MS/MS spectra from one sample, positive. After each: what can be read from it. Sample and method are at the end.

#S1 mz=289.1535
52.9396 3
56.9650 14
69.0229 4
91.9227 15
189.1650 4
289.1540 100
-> Ion formula C12H27NaO4P+; adduct and structure open. Another ion of the same compound would help confirm this. Eluted at 12.6 min.

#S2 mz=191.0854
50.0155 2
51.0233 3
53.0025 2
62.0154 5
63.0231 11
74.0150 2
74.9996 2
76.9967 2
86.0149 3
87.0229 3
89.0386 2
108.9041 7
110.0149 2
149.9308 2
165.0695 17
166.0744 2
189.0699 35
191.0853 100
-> Tentative composition C15H11+. Eluted at 12.5 min.

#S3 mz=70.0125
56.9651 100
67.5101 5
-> Reads as inorganic or metal-containing ion. This scan alone may not settle the call. (p = 0.78). Eluted at 12.5 min.

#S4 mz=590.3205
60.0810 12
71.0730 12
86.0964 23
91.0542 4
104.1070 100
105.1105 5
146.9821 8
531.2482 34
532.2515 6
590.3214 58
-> A weak lead: LPC 22:6, C30H50NO7P, [M+Na]+. (p = 0.69). Eluted at 12.6 min.
Annotated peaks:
- 60.0810 C3H10N+
- 86.0964 C5H12N+
- 104.1070 C5H14NO+
- 146.9821 C2H5NaO4P+
- 531.2482 C27H41NaO7P+
- 590.3214 C30H50NNaO7P+ (precursor)

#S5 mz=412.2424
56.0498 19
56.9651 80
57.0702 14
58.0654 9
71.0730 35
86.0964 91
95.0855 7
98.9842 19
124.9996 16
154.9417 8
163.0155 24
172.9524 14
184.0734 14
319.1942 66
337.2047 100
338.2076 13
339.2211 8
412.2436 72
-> By mass alone: 95.0855 C7H11+, 86.0964 C5H12N+, 58.0654 C3H8N+, 57.0702 C4H9+, 56.0498 C3H6N+. No confident formula. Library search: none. Eluted at 12.6 min.

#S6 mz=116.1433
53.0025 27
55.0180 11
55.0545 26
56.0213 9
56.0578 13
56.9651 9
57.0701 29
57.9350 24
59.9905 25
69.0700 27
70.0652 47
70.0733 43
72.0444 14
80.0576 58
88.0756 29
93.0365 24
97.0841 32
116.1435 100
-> Tentative composition C7H18N+. This scan alone may not settle the call. Eluted at 12.7 min.

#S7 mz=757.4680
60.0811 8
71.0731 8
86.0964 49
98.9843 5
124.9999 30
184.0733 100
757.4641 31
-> By mass alone: 86.0964 C5H12N+, 60.0811 C3H10N+. No confident formula. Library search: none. Eluted at 12.6 min.

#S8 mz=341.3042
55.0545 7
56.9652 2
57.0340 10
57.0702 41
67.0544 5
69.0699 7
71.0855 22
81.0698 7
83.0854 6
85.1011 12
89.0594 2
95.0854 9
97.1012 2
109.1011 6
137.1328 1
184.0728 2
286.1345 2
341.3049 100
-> Probably MG 18:0, C21H42O4, as [M+H-H2O]+. (p = 0.81). Eluted at 12.6 min.
Annotated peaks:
- 55.0545 C4H7+
- 57.0340 C3H5O+
- 57.0702 C4H9+
- 67.0544 C5H7+
- 69.0699 C5H9+
- 71.0855 C5H11+
- 81.0698 C6H9+
- 83.0854 C6H11+
- 85.1011 C6H13+
- 95.0854 C7H11+
- 97.1012 C7H13+
- 109.1011 C8H13+
- 341.3049 C21H41O3+ (precursor)

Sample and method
Source: Homo sapiens
Mass spectrometer: Q Exactive
Clinical group: first episode psychosis
Material: plasma
Study: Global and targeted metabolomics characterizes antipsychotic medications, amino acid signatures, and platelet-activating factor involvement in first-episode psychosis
